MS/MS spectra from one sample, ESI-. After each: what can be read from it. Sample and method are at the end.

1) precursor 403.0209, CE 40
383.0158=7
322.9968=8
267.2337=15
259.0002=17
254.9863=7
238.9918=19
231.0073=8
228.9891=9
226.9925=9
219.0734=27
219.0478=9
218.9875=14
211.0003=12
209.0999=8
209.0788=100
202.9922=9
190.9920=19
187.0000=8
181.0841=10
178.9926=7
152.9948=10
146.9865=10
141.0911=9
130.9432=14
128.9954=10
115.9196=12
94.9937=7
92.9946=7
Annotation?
Formula candidates: C12H13N4O8P2-, score 0.09. The spectrum may be mixed. Retention time: 355 s.

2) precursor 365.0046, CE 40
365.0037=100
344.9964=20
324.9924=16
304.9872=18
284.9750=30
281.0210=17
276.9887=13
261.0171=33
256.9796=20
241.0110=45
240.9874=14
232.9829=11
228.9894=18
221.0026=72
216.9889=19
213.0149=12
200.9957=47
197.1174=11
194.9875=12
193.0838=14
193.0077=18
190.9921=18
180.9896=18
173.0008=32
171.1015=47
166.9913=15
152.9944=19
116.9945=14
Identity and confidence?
Likely metal adduct ion. The spectrum may be mixed. Retention time: 356 s.

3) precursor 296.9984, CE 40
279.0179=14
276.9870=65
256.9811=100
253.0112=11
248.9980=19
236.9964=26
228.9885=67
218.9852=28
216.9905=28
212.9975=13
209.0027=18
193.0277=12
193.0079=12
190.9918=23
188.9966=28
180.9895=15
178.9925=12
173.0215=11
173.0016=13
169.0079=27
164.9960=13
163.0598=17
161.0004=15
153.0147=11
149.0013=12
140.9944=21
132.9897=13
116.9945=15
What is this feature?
No annotation. The spectrum may be mixed. Retention time: 355 s.

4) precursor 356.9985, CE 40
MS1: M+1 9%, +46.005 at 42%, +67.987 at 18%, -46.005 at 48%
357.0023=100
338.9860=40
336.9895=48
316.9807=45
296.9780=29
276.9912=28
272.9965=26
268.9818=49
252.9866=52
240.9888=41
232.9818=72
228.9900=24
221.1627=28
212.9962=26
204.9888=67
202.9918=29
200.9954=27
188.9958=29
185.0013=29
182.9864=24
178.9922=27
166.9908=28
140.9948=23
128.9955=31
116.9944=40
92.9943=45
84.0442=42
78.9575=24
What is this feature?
Precursor loses H2O to 338.9860, HF to 336.9895, C2H4O2 to 296.9780. Retention time: 355 s.

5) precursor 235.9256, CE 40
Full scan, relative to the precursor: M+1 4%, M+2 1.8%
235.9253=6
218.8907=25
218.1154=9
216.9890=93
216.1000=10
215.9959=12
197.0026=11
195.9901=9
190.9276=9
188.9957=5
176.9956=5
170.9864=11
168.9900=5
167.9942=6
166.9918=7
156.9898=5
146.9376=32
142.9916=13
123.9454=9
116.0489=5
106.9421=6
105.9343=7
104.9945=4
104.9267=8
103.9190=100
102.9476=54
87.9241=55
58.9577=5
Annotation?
Likely inorganic or metal-containing ion. A better scan would help confirm this. Retention time: 357 s.

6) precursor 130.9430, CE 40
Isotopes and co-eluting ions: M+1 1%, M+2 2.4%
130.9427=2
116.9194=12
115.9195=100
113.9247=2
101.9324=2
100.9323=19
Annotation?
Likely inorganic or metal-containing ion. Retention time: 356 s.

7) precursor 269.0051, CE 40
249.0011=73
248.9754=35
240.9879=19
229.0098=17
228.9884=100
220.9826=27 <C6F7O- (CH4O2 lost)>
209.0793=22
209.0023=24 <C5H3F6O2- (C2HFO lost)>
205.0062=16
204.9903=18
200.9960=24 <C6H2F5O2- (CH2F2O lost)>
200.8799=17
188.9966=28 <C5H2F5O2- (C2H2F2O lost)>
185.0024=24
182.9866=50
180.9894=20 <C4F7- (C3H4O3 lost)>
178.9916=12
172.8849=14
170.9861=13 <C5F5O- (C2H4F2O2 lost)>
164.9959=30 <C6HF4O- (CH3F3O2 lost)>
161.0014=13 <C4H2F5O- (C3H2F2O2 lost)>
154.9915=36 <C5F5- (C2H4F2O3 lost)>
152.9955=17 <C5HF4O- (C2H3F3O2 lost)>
140.9949=14
135.0053=11 <C5H2F3O- (C2H2F4O2 lost)>
132.9893=16 <C5F3O- (C2H4F4O2 lost)>
116.9946=60 <C5F3- (C2H4F4O3 lost)>
108.9895=18 <C3F3O- (C4H4F4O2 lost)>
Annotation?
Tentative composition C7H4F7O3-. A better scan would help confirm this. The spectrum may be mixed. Retention time: 354 s.

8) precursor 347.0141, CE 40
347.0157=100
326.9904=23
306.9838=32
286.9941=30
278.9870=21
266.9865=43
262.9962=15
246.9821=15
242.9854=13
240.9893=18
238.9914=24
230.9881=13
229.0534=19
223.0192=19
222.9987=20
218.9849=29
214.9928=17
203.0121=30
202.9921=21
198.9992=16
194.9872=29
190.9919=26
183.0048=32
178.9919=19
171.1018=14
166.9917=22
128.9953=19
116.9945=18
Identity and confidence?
Likely metal adduct ion. A better scan would help confirm this. The spectrum may be mixed. Retention time: 354 s.

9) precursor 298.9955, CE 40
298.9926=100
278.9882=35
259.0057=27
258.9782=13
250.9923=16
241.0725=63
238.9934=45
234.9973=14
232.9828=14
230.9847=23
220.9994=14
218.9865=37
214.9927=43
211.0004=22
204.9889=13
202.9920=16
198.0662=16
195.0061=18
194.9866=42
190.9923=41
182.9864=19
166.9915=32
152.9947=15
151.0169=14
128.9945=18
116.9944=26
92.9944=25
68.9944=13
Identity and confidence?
Precursor loses HF to 278.9882. The spectrum may be mixed. Retention time: 353 s.

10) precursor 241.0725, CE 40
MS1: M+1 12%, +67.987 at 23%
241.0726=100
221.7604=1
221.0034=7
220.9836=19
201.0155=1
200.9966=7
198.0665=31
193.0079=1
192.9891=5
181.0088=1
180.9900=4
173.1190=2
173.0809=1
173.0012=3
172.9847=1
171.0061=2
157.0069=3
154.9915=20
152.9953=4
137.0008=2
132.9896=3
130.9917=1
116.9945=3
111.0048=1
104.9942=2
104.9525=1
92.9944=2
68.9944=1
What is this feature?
[M-H]- of C12H10N4O2; a weak lead is lumichrome, Cc1cc2nc3[nH]c(=O)[nH]c(=O)c3nc2cc1C or something close to it. Retention time: 357 s.

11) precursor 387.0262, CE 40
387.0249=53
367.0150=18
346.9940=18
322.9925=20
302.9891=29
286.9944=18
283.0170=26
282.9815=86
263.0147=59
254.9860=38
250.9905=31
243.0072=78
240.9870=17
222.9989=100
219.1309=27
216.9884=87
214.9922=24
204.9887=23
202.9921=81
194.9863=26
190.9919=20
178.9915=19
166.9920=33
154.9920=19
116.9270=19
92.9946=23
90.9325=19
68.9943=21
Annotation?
Formula candidates: C15H10F3N2O5S-, score 0.17. The spectrum may be mixed. Retention time: 356 s.

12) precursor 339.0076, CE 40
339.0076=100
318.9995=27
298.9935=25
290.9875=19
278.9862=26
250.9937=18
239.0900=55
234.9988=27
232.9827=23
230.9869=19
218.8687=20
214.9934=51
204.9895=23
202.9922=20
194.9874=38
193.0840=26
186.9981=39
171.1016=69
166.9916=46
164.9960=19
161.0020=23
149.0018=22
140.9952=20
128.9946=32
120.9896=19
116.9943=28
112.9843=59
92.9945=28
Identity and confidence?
Precursor loses HF to 318.9995, C2H4O2 to 278.9862. The spectrum may be mixed. Retention time: 356 s.

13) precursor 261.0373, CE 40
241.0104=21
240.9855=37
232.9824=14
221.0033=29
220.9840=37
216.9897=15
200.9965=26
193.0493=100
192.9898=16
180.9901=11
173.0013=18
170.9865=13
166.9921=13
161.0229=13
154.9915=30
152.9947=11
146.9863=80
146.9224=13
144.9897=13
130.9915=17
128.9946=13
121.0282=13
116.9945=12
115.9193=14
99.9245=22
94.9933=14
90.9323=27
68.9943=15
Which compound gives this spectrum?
Tentative composition C11H10NaO6-. This ion alone may not settle the call. The spectrum may be mixed. Retention time: 353 s.

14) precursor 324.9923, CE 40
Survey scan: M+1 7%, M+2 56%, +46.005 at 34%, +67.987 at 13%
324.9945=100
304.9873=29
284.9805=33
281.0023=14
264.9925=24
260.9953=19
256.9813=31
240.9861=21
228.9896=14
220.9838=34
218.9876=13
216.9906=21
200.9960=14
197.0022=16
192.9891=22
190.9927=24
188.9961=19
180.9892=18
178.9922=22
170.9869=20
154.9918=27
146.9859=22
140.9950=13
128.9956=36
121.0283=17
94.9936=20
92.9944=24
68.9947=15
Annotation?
Likely metal adduct ion. A better scan would help confirm this. Retention time: 354 s.

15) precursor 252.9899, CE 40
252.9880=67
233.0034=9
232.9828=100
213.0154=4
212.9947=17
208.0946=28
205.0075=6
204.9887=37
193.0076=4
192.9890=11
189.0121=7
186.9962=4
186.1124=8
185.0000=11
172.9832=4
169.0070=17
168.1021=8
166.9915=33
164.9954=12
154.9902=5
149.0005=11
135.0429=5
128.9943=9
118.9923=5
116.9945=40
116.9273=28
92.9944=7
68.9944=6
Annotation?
Reads as copper adduct ion (CuC9H11O3Na-). The spectrum may be mixed. Retention time: 355 s.

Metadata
Organism: Edwardsiella tarda
Acquired on: Agilent 6470A
Run details: strain: ATCC 15947; time: 5 h; material: Bacterial cells; medium: M9 minimal medium; treatment: control (no arginine); chromatography: Normal phase; Agilent ZORBAX Eclipse Plus C18 (100 x 2.1 mm, 3.5 µm)
Dataset: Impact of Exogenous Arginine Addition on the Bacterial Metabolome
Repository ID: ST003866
